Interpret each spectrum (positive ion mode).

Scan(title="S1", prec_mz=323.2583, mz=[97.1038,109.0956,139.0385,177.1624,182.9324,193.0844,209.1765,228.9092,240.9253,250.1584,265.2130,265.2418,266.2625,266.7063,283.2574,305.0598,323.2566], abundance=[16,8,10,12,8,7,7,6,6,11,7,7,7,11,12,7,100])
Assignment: Ion formula probably C20H35O3+. This scan alone may not settle the call. tR 378 s.

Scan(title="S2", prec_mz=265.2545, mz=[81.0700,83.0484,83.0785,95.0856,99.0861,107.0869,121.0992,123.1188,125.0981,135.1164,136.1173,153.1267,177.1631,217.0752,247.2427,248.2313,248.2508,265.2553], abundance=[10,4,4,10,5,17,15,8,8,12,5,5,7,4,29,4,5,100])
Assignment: Precursor loses H2O to 247.2427. Low-mass fragments fit 107.0869 C8H11+, 95.0856 C7H11+, 81.0700 C6H9+. No confident formula. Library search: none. tR 379 s.

Scan(title="S3", prec_mz=323.2579, mz=[85.1015,97.0998,109.0994,123.1190,127.1509,129.0880,130.0934,135.1171,163.1497,195.1826,224.2098,247.2460,265.2524,266.2483,283.2637,284.2694,321.2448,323.2584], abundance=[3,4,2,3,2,2,2,2,2,5,2,3,9,2,21,2,4,100], ion=["C6H13+","","","","","","","C10H15+","","","","","C18H33O+ (loss of C2H2O2)","","","","","C20H35O3+ (precursor)"])
Assignment: Ion formula probably C20H35O3+. (p = 0.87). tR 380 s.
Chance of each structure for C20H34O3 [M+H]+: oxiren-2-yl (Z)-octadec-9-enoate, CCCCCCCCC=CCCCCCCCC(=O)OC1=CO1: 15% | 3-[(E)-hexadec-1-enyl]oxolane-2,5-dione, CCCCCCCCCCCCCCC=CC1CC(=O)OC1=O: 12% | 3-(14-methylpentadec-1-enyl)oxolane-2,5-dione, CC(C)CCCCCCCCCCCC=CC1CC(=O)OC1=O: 6% | other: 67%

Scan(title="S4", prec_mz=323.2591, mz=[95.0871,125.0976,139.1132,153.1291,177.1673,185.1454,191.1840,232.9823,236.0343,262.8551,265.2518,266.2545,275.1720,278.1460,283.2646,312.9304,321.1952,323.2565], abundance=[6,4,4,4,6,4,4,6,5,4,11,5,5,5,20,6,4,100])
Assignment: Ion formula probably C20H35O3+. tR 381 s.

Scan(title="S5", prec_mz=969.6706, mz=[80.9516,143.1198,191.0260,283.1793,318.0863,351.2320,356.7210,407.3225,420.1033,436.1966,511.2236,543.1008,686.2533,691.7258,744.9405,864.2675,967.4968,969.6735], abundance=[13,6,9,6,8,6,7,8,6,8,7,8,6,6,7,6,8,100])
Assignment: Composition C48H98NaO17+; not identified further. Another ion of the same compound would help confirm this. tR 385 s.

Scan(title="S6", prec_mz=299.2603, mz=[81.0693,83.0859,95.0863,97.1014,107.0852,123.1165,125.1335,141.1281,151.1135,179.1454,199.1730,245.2256,253.2551,254.2565,263.2406,281.2487,282.2545,299.2600], abundance=[6,10,9,12,9,10,9,28,9,6,6,11,24,6,17,21,7,100], ion=["C6H9+","C6H11+","C7H11+","C7H13+","C8H11+","C9H15+","C9H17+","C9H17O+","","","","C18H29+ (loss of 3 H2O)","","","","C18H33O2+ (loss of H2O)","","C18H35O3+ (precursor)"])
Assignment: Ion C18H35O3+, likely [M+H]+ of C18H34O3; structure open. (p = 0.86). tR 390 s.
Chance of each structure for C18H34O3 [M+H]+: 10-Oxooctadecanoic acid, CCCCCCCCC(=O)CCCCCCCCC(=O)O: 26% | FA 18:1+1O, CCCCCCCCC1OC1CCCCCCCC(=O)O: 5% | other: 69%

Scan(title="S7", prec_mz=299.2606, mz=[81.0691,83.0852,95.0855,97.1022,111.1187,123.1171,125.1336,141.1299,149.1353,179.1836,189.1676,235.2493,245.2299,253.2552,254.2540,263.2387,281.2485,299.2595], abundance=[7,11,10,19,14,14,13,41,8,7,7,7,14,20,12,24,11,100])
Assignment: Composition C18H35O3+; not identified further. This scan alone may not settle the call. tR 391 s.

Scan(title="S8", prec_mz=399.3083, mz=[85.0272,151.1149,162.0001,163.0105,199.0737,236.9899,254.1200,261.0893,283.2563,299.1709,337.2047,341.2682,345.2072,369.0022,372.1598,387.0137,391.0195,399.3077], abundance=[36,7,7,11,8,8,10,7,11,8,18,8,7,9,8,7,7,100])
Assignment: Composition C21H44NaO5+; not identified further. Another ion of the same compound would help confirm this. tR 392 s.

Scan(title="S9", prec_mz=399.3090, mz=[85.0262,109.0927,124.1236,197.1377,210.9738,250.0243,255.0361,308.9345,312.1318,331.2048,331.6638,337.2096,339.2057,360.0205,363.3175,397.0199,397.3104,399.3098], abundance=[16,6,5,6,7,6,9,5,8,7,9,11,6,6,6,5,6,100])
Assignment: Ion formula probably C21H44NaO5+. Another ion of the same compound would help confirm this. tR 393 s.

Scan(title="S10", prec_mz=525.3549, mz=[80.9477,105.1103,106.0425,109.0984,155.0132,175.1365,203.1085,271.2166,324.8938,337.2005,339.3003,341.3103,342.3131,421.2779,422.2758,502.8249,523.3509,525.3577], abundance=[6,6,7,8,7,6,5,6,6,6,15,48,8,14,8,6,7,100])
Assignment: No confident formula. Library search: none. tR 399 s.

Scan(title="S11", prec_mz=524.3718, mz=[89.0611,106.0505,133.0854,134.0869,155.0145,166.0634,168.0050,173.0235,184.0769,185.0754,327.2040,339.2838,340.2956,341.3031,354.3079,508.2928,509.4139,524.3743], abundance=[19,11,26,11,10,9,11,15,100,16,46,11,11,50,16,12,16,13], ion=["","C3H8NO3+","","","","C5H13NO3P+","C3H7NO5P+","","C12H10NO+","","","","","C21H41O3+","","","","C26H55NO7P+ (precursor)"])
Assignment: Ion formula probably C26H55NO7P+. Likely class: Glycerophospholipids. (p = 0.84). tR 402 s.

Scan(title="S12", prec_mz=524.3732, mz=[86.0968,88.0390,104.1064,145.1042,153.0734,184.0773,256.9077,272.1776,280.2705,339.2886,341.3053,342.3121,353.2974,372.1795,421.2712,433.1259,508.3004,524.3738], abundance=[7,16,31,7,7,82,7,10,8,16,57,12,8,12,12,8,7,100], ion=["C5H12N+","C3H6NO2+","C5H14NO+","","","","","","","C21H39O3+","C21H41O3+","","","","C21H42O6P+","","","C26H55NO7P+ (precursor)"])
Assignment: Composition C26H55NO7P+; not identified further. Likely class: Glycerophospholipids. (p = 0.99). tR 417 s.

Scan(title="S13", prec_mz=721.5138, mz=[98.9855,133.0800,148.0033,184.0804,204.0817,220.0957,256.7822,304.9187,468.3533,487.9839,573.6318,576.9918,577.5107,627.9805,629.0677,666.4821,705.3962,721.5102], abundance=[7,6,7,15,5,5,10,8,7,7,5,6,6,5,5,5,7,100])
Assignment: Ion formula probably C40H75NaO7P+. Another ion of the same compound would help confirm this. tR 418 s.

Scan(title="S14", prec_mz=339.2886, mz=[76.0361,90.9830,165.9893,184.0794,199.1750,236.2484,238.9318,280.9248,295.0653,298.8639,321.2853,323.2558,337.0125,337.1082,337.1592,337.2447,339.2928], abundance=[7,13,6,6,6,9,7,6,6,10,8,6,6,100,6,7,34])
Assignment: Ion formula probably C21H39O3+. This scan alone may not settle the call. Some main peaks are unassigned, so the spectrum may be mixed. tR 443 s.

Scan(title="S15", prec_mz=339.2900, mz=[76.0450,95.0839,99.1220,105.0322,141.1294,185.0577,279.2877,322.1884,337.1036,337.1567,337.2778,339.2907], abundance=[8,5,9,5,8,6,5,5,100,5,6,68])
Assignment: Ion formula probably C21H39O3+. This scan alone may not settle the call. Some main peaks are unassigned, so the spectrum may be mixed. tR 445 s.

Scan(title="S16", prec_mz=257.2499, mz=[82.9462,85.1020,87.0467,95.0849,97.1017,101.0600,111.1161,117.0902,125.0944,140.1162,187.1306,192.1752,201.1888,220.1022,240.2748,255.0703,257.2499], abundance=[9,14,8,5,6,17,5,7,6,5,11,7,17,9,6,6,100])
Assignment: Composition C16H33O2+; not identified further. This scan alone may not settle the call. tR 447 s.

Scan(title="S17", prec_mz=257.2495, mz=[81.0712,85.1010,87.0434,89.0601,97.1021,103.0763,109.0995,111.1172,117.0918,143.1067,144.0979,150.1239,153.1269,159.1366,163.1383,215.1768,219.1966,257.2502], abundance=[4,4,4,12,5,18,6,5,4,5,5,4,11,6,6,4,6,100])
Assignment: Low-mass fragments fit 117.0918 C6H13O2+, 111.1172 C8H15+, 103.0763 C5H11O2+, 97.1021 C7H13+, 89.0601 C4H9O2+. Candidate ion formulas, none certain: C16H33O2+, score 0.46. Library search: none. tR 448 s.

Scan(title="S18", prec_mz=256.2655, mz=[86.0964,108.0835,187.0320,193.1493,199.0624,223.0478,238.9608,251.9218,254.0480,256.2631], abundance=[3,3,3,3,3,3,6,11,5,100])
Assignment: Ion formula probably C16H34NO+. This scan alone may not settle the call. tR 464 s.

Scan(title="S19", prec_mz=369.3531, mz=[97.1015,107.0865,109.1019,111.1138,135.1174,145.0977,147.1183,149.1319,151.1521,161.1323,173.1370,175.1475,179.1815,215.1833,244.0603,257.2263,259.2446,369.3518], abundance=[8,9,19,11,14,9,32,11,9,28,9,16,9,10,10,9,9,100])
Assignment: Ion formula probably C27H45+. tR 467 s.

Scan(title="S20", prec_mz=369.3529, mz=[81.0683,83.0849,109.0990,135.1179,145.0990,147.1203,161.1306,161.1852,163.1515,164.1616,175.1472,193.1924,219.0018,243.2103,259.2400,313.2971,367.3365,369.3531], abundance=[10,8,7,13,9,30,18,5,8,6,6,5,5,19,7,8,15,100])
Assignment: Ion formula probably C27H45+. tR 468 s.

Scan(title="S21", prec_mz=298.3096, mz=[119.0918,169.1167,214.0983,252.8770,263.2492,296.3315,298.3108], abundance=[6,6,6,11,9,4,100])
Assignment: Ion formula probably C19H40NO+. tR 468 s.

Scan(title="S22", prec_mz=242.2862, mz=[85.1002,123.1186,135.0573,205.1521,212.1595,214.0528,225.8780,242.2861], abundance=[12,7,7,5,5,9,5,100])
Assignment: Ion formula probably C16H36N+. This scan alone may not settle the call. tR 473 s.

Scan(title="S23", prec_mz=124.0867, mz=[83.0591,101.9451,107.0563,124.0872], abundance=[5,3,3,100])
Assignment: Composition C6H10N3+; not identified further. tR 476 s.

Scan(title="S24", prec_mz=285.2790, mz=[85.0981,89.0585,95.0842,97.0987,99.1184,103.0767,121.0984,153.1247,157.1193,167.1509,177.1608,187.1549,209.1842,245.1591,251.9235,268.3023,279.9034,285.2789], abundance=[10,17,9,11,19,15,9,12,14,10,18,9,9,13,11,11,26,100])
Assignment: Ion formula probably C18H37O2+. tR 482 s.

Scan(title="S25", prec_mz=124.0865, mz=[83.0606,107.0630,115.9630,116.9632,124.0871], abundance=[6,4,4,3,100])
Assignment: Composition C6H10N3+; not identified further. tR 490 s.

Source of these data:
Source: Homo sapiens
Mass spectrometer: impact
This injection: time: day 18; method: C18 reverse phase, ESI positive, Maxis Impact HD; clinical group: healthy; material: feces; extract: ethanol-water (9:1)
Project: Malawi Legume Study
